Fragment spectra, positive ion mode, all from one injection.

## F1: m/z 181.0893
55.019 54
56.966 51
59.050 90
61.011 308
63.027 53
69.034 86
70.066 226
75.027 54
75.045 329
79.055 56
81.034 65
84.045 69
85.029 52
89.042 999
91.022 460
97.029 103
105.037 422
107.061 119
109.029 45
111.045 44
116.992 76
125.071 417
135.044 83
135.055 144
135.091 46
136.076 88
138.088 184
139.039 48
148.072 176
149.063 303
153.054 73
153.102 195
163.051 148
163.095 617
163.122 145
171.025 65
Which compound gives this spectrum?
Mass differences fit CH4O to 149.063. Fragments with one fitting formula: 75.045 C3H7O2+. No formula scored well. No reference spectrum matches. RT 16 s.

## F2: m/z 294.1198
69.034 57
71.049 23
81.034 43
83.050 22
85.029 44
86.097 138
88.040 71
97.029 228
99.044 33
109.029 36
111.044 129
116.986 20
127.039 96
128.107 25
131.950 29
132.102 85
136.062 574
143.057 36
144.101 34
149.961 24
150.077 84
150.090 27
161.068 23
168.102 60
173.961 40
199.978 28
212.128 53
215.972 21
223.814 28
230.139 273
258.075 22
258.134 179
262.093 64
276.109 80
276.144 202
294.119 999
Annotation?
Ion formula probably C12H16N5O4+. Confidence 0.59. RT 19 s.
Assigned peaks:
69.034 = C4H5O+
71.049 = C4H7O+
81.034 = C5H5O+
85.029 = C4H5O2+
86.097 = C5H12N+
88.040 = C3H6NO2+
97.029 = C5H5O2+ (C7H11N5O2 lost)
99.044 = C5H7O2+ (C7H9N5O2 lost)
109.029 = C6H5O2+ (C6H11N5O2 lost)
111.044 = C6H7O2+ (C6H9N5O2 lost)
127.039 = C6H7O3+ (C6H9N5O lost)
143.057 = C4H7N4O2+ (C8H9NO2 lost)
168.102 = C9H14NO2+ (C3H2N4O2 lost)
276.109 = C12H14N5O3+ (H2O lost)
294.119 = C12H16N5O4+ precursor

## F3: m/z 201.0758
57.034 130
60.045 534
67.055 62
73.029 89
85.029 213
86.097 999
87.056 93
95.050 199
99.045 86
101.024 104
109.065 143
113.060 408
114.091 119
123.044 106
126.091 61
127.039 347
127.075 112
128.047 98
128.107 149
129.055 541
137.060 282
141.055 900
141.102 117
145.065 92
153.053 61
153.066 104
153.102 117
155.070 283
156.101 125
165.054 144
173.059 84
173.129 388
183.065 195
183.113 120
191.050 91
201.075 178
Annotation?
Mass differences fit H2O to 183.065, CH2O2 to 155.070, C2H4O2 to 141.055, CH2O2 + H2O to 137.060. Fragments with one fitting formula: 155.070 C8H11O3+, 153.066 C7H9N2O2+, 141.055 C7H9O3+, 129.055 C6H9O3+, 127.075 C7H11O2+, 127.039 C6H7O3+, 123.044 C7H7O2+, 113.060 C6H9O2+, 109.065 C7H9O+, 101.024 C4H5O3+, 99.045 C5H7O2+, 95.050 C6H7O+, 85.029 C4H5O2+, 73.029 C3H5O2+, 67.055 C5H7+, 60.045 C2H6NO+. No formula scored well. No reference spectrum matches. RT 34 s.

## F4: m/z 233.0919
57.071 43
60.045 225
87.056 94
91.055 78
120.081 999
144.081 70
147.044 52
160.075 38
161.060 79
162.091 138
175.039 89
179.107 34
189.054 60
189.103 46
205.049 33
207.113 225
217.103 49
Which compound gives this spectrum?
Ion formula probably C12H13N2O3+. Confidence 0.51. RT 38 s.
Assigned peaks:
57.071 = C4H9+ (C8H4N2O3 lost)
60.045 = C2H6NO+ (C10H7NO2 lost)
87.056 = C3H7N2O+ (C9H6O2 lost)
91.055 = C7H7+ (C5H6N2O3 lost)
120.081 = C8H10N+ (C4H3NO3 lost)
144.081 = C10H10N+ (C2H3NO3 lost)
147.044 = C9H7O2+ (C3H6N2O lost)
161.060 = C10H9O2+ (C2H4N2O lost)
162.091 = C10H12NO+ (C2HNO2 lost)
175.039 = C10H7O3+ (C2H6N2 lost)
189.054 = C11H9O3+ (CH4N2 lost)
189.103 = C11H13N2O+ (CO2 lost)

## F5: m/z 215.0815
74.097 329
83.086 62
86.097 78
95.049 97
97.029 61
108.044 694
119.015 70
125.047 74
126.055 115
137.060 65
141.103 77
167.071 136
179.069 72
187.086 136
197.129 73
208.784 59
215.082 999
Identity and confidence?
Ion formula probably C12H11N2O2+. Confidence 0.52. RT 39 s.
Assigned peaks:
95.049 = C6H7O+ (C6H4N2O lost)
97.029 = C5H5O2+ (C7H6N2 lost)
108.044 = C6H6NO+ (C6H5NO lost)
125.047 = C6H7NO2+•
126.055 = C6H8NO2+ (C6H3N lost)
137.060 = C8H9O2+ (C4H2N2 lost)
187.086 = C11H11N2O+ (CO lost)
215.082 = C12H11N2O2+ precursor

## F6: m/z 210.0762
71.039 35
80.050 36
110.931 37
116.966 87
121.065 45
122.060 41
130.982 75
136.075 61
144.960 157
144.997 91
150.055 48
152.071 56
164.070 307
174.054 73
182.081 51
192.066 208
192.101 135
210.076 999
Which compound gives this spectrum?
Composition C10H12NO4+; not identified further. This scan alone may not settle the call. Confidence 0.98. RT 42 s.
Assigned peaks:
80.050 = C5H6N+ (C5H6O4 lost)
121.065 = C8H9O+ (C2H3NO3 lost)
122.060 = C7H8NO+ (C3H4O3 lost)
136.075 = C8H10NO+ (C2H2O3 lost)
150.055 = C8H8NO2+ (C2H4O2 lost)
152.071 = C8H10NO2+ (C2H2O2 lost)
164.070 = C9H10NO2+ (CH2O2 lost)
174.054 = C10H8NO2+ (2 H2O lost)
182.081 = C9H12NO3+ (CO lost)
192.066 = C10H10NO3+ (H2O lost)
210.076 = C10H12NO4+ precursor

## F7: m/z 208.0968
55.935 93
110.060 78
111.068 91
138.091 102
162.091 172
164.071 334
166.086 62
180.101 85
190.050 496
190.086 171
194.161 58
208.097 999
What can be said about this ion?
Likely formula C11H13NO3 ([M+H]+, ion C11H14NO3+). Confidence 0.72. RT 46 s.
Assigned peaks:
110.060 = C6H8NO+ (C5H6O2 lost)
138.091 = C8H12NO+ (C3H2O2 lost)
162.091 = C10H12NO+ (CH2O2 lost)
164.071 = C9H10NO2+ (C2H4O lost)
166.086 = C9H12NO2+ (C2H2O lost)
190.086 = C11H12NO2+ (H2O lost)
208.097 = C11H14NO3+ precursor

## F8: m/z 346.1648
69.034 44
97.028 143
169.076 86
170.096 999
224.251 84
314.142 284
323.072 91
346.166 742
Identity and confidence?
Ion formula probably C19H24NO5+. Confidence 0.53. RT 56 s.
Assigned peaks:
69.034 = C4H5O+
97.028 = C5H5O2+
170.096 = C12H12N+ (C7H12O5 lost)
346.166 = C19H24NO5+ precursor

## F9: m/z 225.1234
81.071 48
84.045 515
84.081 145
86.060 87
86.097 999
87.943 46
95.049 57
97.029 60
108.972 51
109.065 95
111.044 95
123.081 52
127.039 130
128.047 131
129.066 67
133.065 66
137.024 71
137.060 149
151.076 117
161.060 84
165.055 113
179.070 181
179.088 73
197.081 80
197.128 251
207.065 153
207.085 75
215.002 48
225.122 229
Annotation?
Ion formula probably C11H17N2O3+. Confidence 0.83. RT 72 s.
Assigned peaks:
81.071 = C6H9+ (C5H8N2O3 lost)
84.045 = C4H6NO+ (C7H11NO2 lost)
84.081 = C5H10N+ (C6H7NO3 lost)
86.060 = C4H8NO+ (C7H9NO2 lost)
86.097 = C5H12N+ (C6H5NO3 lost)
95.049 = C6H7O+ (C5H10N2O2 lost)
97.029 = C5H5O2+ (C6H12N2O lost)
109.065 = C7H9O+ (C4H8N2O2 lost)
111.044 = C6H7O2+ (C5H10N2O lost)
123.081 = C8H11O+ (C3H6N2O2 lost)
127.039 = C6H7O3+ (C5H10N2 lost)
129.066 = C5H9N2O2+ (C6H8O lost)
133.065 = C9H9O+ (C2H8N2O2 lost)
137.024 = C7H5O3+ (C4H12N2 lost)
137.060 = C8H9O2+ (C3H8N2O lost)
151.076 = C9H11O2+ (C2H6N2O lost)
161.060 = C10H9O2+ (CH8N2O lost)
165.055 = C9H9O3+ (C2H8N2 lost)
179.070 = C10H11O3+ (CH6N2 lost)
197.128 = C10H17N2O2+ (CO lost)
225.122 = C11H17N2O3+ precursor

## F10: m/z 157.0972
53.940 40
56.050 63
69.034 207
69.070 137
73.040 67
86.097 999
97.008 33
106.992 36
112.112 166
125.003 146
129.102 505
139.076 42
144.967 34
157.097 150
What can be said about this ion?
Likely formula C7H12N2O2 ([M+H]+, ion C7H13N2O2+). Confidence 0.71. RT 73 s.
Assigned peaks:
56.050 = C3H6N+ (C4H7NO2 lost)
69.034 = C4H5O+ (C3H8N2O lost)
69.070 = C5H9+ (C2H4N2O2 lost)
73.040 = C2H5N2O+ (C5H8O lost)
86.097 = C5H12N+ (C2HNO2 lost)
129.102 = C6H13N2O+ (CO lost)
157.097 = C7H13N2O2+ precursor
Possible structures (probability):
0.13 5-isobutylhydantoin, CC(C)CC1NC(=O)NC1=O as [M+H]+
0.05 5-butan-2-ylimidazolidine-2,4-dione, CCC(C)C1NC(=O)NC1=O as [M+H]+
0.04 CC(C)CC(NC(N)=O)C(=O)O as [M+H-H2O]+
0.78 not listed

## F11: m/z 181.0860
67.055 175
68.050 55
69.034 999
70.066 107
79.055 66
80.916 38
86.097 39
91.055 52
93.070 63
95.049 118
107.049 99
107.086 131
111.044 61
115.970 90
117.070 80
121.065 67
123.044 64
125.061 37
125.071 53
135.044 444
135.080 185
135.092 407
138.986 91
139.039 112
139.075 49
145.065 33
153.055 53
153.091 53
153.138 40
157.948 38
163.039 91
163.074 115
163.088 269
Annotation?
Mass differences fit C3H6 to 139.039, CH2O2 to 135.080, C2H6O to 135.044, C2H2O3 to 107.086. Fragments with one fitting formula: 153.055 C8H9O3+, 139.039 C7H7O3+, 135.092 C8H11N2+, 135.080 C9H11O+, 123.044 C7H7O2+, 121.065 C8H9O+, 117.070 C9H9+, 111.044 C6H7O2+, 107.086 C8H11+, 107.049 C7H7O+, 95.049 C6H7O+, 93.070 C7H9+, 91.055 C7H7+, 79.055 C6H7+, 70.066 C4H8N+, 69.034 C4H5O+, 67.055 C5H7+. No formula scored well. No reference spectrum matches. RT 76 s.

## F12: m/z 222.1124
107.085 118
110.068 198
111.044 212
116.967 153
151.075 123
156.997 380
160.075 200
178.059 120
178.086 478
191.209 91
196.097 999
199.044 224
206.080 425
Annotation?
Likely formula C12H15NO3 ([M+H]+, ion C12H16NO3+). Confidence 0.82. RT 79 s.
Assigned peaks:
107.085 = C8H11+ (C4H5NO3 lost)
111.044 = C6H7O2+ (C6H9NO lost)
151.075 = C9H11O2+ (C3H5NO lost)
178.086 = C10H12NO2+ (C2H4O lost)
196.097 = C10H14NO3+ (C2H2 lost)

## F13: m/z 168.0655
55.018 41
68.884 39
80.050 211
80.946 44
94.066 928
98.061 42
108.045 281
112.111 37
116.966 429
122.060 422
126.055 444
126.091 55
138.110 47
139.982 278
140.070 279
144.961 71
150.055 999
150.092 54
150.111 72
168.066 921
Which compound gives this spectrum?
Likely formula C8H9NO3 ([M+H]+, ion C8H10NO3+). Confidence 0.87. RT 88 s.
Assigned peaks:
55.018 = C3H3O+ (C5H7NO2 lost)
80.050 = C5H6N+ (C3H4O3 lost)
94.066 = C6H8N+ (C2H2O3 lost)
98.061 = C5H8NO+ (C3H2O2 lost)
108.045 = C6H6NO+ (C2H4O2 lost)
122.060 = C7H8NO+ (CH2O2 lost)
126.055 = C6H8NO2+ (C2H2O lost)
140.070 = C7H10NO2+ (CO lost)
150.055 = C8H8NO2+ (H2O lost)
168.066 = C8H10NO3+ precursor

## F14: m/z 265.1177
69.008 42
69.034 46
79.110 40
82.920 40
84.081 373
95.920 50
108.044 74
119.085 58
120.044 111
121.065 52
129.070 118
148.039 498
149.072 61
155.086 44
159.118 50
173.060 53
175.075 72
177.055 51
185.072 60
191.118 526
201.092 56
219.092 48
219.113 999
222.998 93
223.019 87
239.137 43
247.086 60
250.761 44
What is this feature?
Likely formula C13H16N2O4 ([M+H]+, ion C13H17N2O4+). Confidence 0.72. RT 97 s.
Assigned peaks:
69.008 = C2HN2O+ (C11H16O3 lost)
69.034 = C4H5O+ (C9H12N2O3 lost)
84.081 = C5H10N+ (C8H7NO4 lost)
108.044 = C6H6NO+ (C7H11NO3 lost)
119.085 = C9H11+ (C4H6N2O4 lost)
120.044 = C7H6NO+ (C6H11NO3 lost)
121.065 = C8H9O+ (C5H8N2O3 lost)
129.070 = C10H9+ (C3H8N2O4 lost)
148.039 = C8H6NO2+ (C5H11NO2 lost)
149.072 = C8H9N2O+ (C5H8O3 lost)
155.086 = C12H11+ (CH6N2O4 lost)
173.060 = C11H9O2+ (C2H8N2O2 lost)
175.075 = C11H11O2+ (C2H6N2O2 lost)
177.055 = C10H9O3+ (C3H8N2O lost)
185.072 = C11H9N2O+ (C2H8O3 lost)
191.118 = C11H15N2O+ (C2H2O3 lost)
219.113 = C12H15N2O2+ (CH2O2 lost)

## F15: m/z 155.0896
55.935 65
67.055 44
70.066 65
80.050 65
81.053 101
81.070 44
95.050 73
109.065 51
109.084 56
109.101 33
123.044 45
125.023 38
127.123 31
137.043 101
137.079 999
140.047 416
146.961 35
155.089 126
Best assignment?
Composition C8H12NO2+; not identified further. The selected precursor is its M+1 isotope peak. RT 99 s.

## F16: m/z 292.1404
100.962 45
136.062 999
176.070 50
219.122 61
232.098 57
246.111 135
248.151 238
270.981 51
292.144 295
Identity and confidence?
Likely formula C13H17N5O3 ([M+H]+, ion C13H18N5O3+). Confidence 0.79. RT 104 s.
Assigned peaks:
136.062 = C5H6N5+ (C8H12O3 lost)
246.111 = C12H14N4O2+•
248.151 = C12H18N5O+ (CO2 lost)
292.144 = C13H18N5O3+ precursor

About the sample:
Organisms in the study include: Botrytis cinerea, Bacillus subtilis
Acquired on: Q Exactive HF
Method: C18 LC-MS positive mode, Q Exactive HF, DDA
Data set: Botrytis-Bacillus - Interaction
Accession: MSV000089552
